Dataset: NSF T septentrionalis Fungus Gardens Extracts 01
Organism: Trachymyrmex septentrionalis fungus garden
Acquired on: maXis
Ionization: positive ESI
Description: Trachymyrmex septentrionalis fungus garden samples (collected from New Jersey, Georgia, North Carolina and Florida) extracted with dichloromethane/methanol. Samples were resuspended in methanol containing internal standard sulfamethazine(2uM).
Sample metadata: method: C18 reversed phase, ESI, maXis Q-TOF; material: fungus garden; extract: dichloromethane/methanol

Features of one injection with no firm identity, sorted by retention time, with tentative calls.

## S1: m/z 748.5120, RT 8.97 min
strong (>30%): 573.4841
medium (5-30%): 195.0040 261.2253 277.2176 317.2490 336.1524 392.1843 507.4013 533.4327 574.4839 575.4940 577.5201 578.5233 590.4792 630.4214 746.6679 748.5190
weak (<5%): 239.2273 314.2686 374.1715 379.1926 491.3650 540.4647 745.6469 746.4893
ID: Best ion formula, uncertain: C39H75NO10P+.

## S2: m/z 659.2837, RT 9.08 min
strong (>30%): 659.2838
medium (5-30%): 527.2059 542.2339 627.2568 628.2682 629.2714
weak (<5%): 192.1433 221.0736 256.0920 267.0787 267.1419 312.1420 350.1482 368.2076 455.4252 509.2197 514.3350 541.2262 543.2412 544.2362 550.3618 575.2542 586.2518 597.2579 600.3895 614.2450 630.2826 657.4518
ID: Best ion formula, uncertain: C37H40N4NaO6+. This scan alone may not settle the call. Estimated probability 0.71.
Chance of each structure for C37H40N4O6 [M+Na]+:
  12% C=CC1=C(C)C2=CC3=NC(=C(CC(=O)OC)C4=NC(=CC5=NC(=CC1=N2)C(C)=C5CC)C(C)=C4C(=O)OC)C(CCC(=O)OC)C3C
  12% C=Cc1c2[nH]c(c1C)C=C1NC(=C3c4[nH]c(c(C)c4C(=O)C3C(=O)OC)C=c3[nH]c(c(C=O)c3CC)=C2)C(CCC(=O)OCC)C1C
  76% not listed
Peak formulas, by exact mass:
  221.0736 C5H14N2NaO6+
  256.0920 C10H14N3O5+
  267.1419 C10H20N4NaO3+
  312.1420 C13H23NNaO6+
  368.2076 C19H30NO6+
  527.2059 C31H28N4NaO3+
  541.2262 C36H31NO4+•
  542.2339 C36H32NO4+
  575.2542 C36H35N2O5+ loss of CH5N2NaO
  586.2518 C34H35N4NaO4+•
  627.2568 C36H36N4NaO5+ loss of CH4O
  629.2714 C36H38N4NaO5+ loss of CH2O
  630.2826 C36H39N4NaO5+•
  659.2838 C37H40N4NaO6+ (precursor)

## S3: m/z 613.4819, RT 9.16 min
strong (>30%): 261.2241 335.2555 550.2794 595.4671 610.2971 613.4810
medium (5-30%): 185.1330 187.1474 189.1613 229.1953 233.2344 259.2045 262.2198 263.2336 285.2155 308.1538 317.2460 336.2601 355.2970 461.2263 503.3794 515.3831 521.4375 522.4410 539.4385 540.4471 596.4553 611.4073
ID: Best ion formula, uncertain: C39H65O5+.

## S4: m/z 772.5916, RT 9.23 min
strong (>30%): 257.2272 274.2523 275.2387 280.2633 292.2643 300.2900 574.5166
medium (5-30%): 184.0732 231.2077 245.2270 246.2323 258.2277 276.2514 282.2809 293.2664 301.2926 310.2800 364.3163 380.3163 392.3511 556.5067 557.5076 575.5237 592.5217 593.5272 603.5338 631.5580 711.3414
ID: Likely the lipid HexCer 37:2;O4 (C43H81NO10, [M+H]+). Estimated probability 0.79.
Peak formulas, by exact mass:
  184.0732 C9H12O4+•
  245.2270 C18H29+
  257.2272 C19H29+
  274.2523 C19H32N+
  280.2633 C18H34NO+
  292.2643 C19H34NO+
  300.2900 C18H38NO2+
  380.3163 C23H42NO3+
  392.3511 C25H46NO2+
  575.5237 C34H71O6+
  592.5217 C41H68O2+•
  593.5272 C41H69O2+
  603.5338 C39H71O4+

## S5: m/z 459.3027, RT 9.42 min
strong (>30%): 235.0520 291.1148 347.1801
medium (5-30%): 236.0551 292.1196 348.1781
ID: Best ion formula, uncertain: C28H44O3P+. This scan alone may not settle the call. Estimated probability 0.72.
Peak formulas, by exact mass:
  235.0520 C12H12O3P+
  291.1148 C16H20O3P+

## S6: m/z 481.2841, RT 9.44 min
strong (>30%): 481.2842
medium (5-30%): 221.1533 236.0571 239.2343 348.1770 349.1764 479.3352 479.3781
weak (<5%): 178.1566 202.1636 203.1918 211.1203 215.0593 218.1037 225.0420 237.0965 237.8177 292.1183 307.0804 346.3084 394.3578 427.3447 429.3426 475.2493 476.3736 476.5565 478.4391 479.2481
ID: Best ion formula, uncertain: C28H43NaO3P+. This ion alone may not settle the call.

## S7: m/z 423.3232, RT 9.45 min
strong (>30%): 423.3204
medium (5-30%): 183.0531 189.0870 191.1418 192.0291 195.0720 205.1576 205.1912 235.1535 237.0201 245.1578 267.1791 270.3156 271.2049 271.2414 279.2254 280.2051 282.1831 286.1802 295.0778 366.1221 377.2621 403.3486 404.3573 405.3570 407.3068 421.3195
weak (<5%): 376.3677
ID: Best ion formula, uncertain: C27H44NaO2+. This ion alone may not settle the call.

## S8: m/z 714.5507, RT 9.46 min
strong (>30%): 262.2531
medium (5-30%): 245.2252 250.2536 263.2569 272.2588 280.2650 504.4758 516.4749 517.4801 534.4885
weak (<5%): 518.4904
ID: Tentatively the lipid HexCer 34:2;O3 (C40H75NO9, [M+H]+). Estimated probability 0.53.
Peak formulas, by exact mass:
  245.2252 C18H29+
  250.2536 C17H32N+
  262.2531 C18H32N+
  272.2588 C16H34NO2+
  504.4758 C33H62NO2+
  518.4904 C34H64NO2+
  534.4885 C34H64NO3+

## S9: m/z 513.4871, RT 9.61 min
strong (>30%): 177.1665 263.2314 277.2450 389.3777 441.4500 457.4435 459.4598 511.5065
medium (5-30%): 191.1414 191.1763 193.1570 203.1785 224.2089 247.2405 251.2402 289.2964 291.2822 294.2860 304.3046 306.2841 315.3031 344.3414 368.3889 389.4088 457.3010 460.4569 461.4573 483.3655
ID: The ion is C32H65O4+. This scan alone may not settle the call. Some main peaks are unassigned, so the spectrum may be mixed.

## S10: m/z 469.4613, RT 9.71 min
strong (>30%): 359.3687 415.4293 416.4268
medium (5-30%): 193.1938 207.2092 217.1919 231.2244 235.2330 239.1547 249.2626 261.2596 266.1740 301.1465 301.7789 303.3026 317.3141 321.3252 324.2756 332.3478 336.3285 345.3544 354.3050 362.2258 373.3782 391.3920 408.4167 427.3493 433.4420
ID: Ion C30H61O3+, likely [M+H]+ of C30H60O3; structure open. Some main peaks are unassigned, so the spectrum may be mixed.

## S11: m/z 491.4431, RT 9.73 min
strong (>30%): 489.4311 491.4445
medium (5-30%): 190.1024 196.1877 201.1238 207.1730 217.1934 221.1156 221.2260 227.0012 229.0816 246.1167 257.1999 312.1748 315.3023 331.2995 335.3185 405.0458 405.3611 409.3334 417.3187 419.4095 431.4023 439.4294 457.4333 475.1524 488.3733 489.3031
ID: Best ion formula, uncertain: C30H60NaO3+. This ion alone may not settle the call.

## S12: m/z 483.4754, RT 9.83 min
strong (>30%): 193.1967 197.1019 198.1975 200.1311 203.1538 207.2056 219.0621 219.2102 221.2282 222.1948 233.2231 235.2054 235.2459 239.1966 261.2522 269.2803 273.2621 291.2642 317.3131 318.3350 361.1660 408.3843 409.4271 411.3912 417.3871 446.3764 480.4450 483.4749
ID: Best ion formula, uncertain: C31H63O3+. This scan alone may not settle the call. Some main peaks are unassigned, so the spectrum may be mixed.

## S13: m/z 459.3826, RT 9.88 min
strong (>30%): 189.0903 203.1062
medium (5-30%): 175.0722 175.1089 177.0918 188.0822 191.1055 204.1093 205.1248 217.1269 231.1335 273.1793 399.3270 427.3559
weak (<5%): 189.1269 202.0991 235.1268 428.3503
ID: The ion is C30H51O3+. This scan alone may not settle the call. Estimated probability 0.91.
Peak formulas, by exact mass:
  189.0903 C12H13O2+
  189.1269 C13H17O+
  191.1055 C12H15O2+
  203.1062 C13H15O2+
  399.3270 C27H43O2+ loss of C3H8O
  427.3559 C29H47O2+ loss of CH4O

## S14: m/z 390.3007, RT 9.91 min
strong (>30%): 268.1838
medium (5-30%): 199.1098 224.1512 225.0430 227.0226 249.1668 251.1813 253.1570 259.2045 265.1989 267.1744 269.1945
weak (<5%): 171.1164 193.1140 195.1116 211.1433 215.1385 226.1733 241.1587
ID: Best ion formula, uncertain: C24H40NO3+. Some main peaks are unassigned, so the spectrum may be mixed.

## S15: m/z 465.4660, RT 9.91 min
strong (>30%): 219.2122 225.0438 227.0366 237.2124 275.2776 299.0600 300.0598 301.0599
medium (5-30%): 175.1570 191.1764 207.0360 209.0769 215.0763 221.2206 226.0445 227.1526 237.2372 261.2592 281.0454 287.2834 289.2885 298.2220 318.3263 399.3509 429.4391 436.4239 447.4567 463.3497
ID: Best ion formula, uncertain: C31H61O2+. This scan alone may not settle the call. Some main peaks are unassigned, so the spectrum may be mixed.
